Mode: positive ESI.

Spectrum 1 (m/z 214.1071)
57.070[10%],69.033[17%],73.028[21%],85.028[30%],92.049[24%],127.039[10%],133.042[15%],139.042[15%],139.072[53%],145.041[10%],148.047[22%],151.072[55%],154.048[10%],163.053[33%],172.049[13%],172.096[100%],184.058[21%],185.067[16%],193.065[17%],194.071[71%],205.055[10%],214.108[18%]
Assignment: Ion formula C10H16NO4+; adduct and structure open. This scan alone may not settle the call. Much of the strong signal is not assigned to this ion. tR 14 s.

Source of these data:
Species: Alternaria
Mass spectrometer: Q Exactive
Sample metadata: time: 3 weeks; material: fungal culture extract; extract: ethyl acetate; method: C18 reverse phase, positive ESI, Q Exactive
Project: Chemical and Genetic Fungal Diversity
